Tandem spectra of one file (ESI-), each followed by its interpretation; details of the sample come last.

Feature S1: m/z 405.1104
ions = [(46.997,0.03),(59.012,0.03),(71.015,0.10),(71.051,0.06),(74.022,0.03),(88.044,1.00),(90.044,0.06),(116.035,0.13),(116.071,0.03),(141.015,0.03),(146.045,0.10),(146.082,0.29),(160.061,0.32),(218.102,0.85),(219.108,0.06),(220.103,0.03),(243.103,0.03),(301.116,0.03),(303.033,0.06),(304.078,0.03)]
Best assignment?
Fragments with one fitting formula: 146.082 C6H12NO3-, 116.035 C4H6NO3-, 71.051 C4H7O-. Formula: undetermined. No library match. It comes off at 272 s.

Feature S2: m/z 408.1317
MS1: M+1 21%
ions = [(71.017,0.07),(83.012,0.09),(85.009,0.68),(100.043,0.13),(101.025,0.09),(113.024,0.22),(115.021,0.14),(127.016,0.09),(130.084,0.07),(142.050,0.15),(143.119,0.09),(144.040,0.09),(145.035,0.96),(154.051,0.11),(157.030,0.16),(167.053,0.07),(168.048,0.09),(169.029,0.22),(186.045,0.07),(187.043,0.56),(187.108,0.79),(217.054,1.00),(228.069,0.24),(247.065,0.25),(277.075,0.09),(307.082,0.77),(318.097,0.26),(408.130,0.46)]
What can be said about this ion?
Mass differences fit C6H12O6 to 228.069. Fragments with one fitting formula: 113.024 C5H5O3-, 101.025 C4H5O3-. Possible markers: 113.024 (hexuronic acid or hexose fragment). Formula: undetermined. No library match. It comes off at 271 s.

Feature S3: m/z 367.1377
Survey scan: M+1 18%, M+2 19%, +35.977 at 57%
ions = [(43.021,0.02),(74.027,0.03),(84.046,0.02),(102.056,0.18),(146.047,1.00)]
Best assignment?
Fragments with one fitting formula: 102.056 C4H8NO2-. Formula: undetermined. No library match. It comes off at 270 s.

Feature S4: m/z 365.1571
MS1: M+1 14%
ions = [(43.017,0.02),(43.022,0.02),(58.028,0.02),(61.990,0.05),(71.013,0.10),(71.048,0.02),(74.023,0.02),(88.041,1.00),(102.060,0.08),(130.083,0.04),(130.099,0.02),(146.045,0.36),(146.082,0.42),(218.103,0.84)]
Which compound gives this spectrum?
Fragments with one fitting formula: 146.082 C6H12NO3-, 88.041 C3H6NO2-, 71.013 C3H3O2-. Formula: undetermined. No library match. It comes off at 271 s.

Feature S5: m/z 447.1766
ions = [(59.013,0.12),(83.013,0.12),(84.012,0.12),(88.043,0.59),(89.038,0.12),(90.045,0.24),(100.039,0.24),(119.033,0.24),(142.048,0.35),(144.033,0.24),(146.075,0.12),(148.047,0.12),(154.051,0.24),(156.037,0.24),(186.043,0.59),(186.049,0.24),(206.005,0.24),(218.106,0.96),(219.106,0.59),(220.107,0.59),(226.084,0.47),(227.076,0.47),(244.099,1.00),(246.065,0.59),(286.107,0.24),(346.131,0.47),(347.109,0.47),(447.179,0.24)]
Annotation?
Mass differences fit C8H13NO5 to 244.099. Fragments with one fitting formula: 59.013 C2H3O2-. Formula: undetermined. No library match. It comes off at 273 s.

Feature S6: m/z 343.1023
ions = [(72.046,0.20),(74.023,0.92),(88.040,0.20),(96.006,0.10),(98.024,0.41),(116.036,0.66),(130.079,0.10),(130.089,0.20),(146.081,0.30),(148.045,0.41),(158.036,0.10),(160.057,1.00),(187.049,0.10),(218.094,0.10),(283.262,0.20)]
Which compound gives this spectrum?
Fragments with one fitting formula: 88.040 C3H6NO2-, 72.046 C3H6NO-. Ranked ion formulas (unconfirmed): C14H14F3N4O3- 0.28. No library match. The spectrum may be mixed. It comes off at 272 s.

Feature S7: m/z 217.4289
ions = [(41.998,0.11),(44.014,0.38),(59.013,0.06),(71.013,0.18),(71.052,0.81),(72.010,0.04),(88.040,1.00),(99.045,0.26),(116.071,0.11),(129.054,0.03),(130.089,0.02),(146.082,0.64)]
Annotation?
Formula: undetermined. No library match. It comes off at 270 s.

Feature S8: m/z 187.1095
ions = [(43.018,0.50,"C2H3O-"),(74.021,0.50),(89.024,1.00,"C3H5O3-")]
Which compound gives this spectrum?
Tentative composition C8H15N2O3-. It comes off at 272 s.

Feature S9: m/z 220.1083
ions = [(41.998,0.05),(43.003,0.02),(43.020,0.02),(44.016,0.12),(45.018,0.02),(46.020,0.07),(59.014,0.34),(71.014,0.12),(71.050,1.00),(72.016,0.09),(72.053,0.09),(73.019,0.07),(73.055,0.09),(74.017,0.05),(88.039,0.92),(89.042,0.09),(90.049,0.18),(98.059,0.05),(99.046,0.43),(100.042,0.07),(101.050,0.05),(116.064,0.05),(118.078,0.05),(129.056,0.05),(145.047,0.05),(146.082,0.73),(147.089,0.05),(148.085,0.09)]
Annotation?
Fragments with one fitting formula: 146.082 C6H12NO3-, 100.042 C4H6NO2-, 99.046 C5H7O2-, 71.014 C3H3O2-, 59.014 C2H3O2-. Formula: undetermined. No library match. It comes off at 270 s.

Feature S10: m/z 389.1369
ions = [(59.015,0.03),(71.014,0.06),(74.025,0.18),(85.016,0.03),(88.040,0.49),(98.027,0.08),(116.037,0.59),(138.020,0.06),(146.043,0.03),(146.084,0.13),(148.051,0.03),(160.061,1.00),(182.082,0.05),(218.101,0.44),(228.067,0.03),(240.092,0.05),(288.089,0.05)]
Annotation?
Fragments with one fitting formula: 88.040 C3H6NO2-, 74.025 C2H4NO2-, 71.014 C3H3O2-. Possible markers: 74.025 (glycinate). Formula: undetermined. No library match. It comes off at 273 s.

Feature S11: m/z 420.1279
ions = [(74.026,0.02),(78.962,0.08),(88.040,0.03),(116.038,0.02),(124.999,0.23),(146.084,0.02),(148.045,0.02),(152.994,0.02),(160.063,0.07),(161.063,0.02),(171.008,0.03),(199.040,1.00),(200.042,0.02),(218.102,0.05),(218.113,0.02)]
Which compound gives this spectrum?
Formula: undetermined. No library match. It comes off at 272 s.

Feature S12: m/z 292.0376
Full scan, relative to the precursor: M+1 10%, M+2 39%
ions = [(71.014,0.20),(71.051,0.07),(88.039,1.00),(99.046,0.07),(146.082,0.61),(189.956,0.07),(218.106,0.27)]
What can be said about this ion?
Fragments with one fitting formula: 99.046 C5H7O2-, 71.051 C4H7O-, 71.014 C3H3O2-. Formula: undetermined. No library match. It comes off at 272 s.

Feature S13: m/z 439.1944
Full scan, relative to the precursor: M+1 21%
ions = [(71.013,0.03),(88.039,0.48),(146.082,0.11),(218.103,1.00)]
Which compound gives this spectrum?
Fragments with one fitting formula: 146.082 C6H12NO3-. Formula: undetermined. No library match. It comes off at 271 s.

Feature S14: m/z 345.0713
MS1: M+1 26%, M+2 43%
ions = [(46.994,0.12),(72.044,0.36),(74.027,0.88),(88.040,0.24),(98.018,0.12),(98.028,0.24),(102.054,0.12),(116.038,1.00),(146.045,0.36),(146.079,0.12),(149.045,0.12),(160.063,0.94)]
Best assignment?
Fragments with one fitting formula: 88.040 C3H6NO2-, 72.044 C3H6NO-. Formula: undetermined. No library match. It comes off at 272 s.

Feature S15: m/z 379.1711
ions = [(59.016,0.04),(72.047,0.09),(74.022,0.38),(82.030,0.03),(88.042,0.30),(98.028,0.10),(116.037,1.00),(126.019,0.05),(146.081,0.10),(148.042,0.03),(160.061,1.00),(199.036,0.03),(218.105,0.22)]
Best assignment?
Fragments with one fitting formula: 146.081 C6H12NO3-, 88.042 C3H6NO2-. Formula: undetermined. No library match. It comes off at 273 s.

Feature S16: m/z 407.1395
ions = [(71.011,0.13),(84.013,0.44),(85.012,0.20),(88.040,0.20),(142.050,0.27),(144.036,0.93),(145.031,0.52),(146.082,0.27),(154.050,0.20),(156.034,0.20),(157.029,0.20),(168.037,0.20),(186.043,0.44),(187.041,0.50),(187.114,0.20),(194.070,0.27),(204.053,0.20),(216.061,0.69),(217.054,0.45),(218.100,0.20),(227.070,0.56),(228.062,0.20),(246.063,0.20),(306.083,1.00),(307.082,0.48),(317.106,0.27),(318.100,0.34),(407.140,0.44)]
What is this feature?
Fragments with one fitting formula: 146.082 C6H12NO3-, 88.040 C3H6NO2-. Formula: undetermined. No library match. It comes off at 271 s.

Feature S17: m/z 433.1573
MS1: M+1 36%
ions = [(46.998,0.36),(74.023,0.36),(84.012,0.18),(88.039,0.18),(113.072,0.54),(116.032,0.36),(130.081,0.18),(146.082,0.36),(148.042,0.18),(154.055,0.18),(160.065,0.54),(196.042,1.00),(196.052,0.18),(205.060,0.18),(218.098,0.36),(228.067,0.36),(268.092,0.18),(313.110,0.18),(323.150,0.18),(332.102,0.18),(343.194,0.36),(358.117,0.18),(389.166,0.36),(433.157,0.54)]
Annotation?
Mass differences fit CO2 to 389.166. Fragments with one fitting formula: 146.082 C6H12NO3-, 113.072 C5H9N2O-, 74.023 C2H4NO2-. Possible markers: 74.023 (glycinate). Formula: undetermined. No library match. It comes off at 271 s.

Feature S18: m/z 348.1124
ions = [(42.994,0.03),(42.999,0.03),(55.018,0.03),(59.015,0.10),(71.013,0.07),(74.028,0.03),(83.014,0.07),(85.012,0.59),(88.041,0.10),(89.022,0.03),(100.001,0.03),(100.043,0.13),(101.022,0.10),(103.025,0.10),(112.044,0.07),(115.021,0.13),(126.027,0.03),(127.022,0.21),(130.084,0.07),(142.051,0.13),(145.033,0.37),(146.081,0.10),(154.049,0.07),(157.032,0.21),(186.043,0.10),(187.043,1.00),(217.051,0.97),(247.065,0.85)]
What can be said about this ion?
Mass differences fit C8H13NO5 to 145.033. Fragments with one fitting formula: 142.051 C6H8NO3-, 88.041 C3H6NO2-, 83.014 C4H3O2-, 71.013 C3H3O2-, 59.015 C2H3O2-. Formula: undetermined. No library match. It comes off at 272 s.

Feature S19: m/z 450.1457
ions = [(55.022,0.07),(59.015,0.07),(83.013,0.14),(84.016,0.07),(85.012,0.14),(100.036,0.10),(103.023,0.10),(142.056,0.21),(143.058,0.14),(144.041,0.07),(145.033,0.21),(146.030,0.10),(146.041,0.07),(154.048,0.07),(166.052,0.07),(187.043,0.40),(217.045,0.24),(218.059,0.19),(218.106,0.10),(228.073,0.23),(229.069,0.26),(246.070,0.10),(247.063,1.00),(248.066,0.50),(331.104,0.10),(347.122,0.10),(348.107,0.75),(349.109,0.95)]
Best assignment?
Fragments with one fitting formula: 59.015 C2H3O2-. Formula: undetermined. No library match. It comes off at 273 s.

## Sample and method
Organism: Homo sapiens
Acquired on: ABI Sciex 6600 TripleTOF
Preparation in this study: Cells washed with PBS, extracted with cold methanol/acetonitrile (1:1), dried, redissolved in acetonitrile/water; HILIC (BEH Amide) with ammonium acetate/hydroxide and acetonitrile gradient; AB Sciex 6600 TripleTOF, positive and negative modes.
Sample metadata: material: Cultured cells; genotype: wild type; strain: PLC/PRF/5 (PLC) hepatocellular carcinoma cell line; chromatography: HILIC; ACQUITY UPLC BEH Amide (100 x 2.1mm,1.7um)
Dataset: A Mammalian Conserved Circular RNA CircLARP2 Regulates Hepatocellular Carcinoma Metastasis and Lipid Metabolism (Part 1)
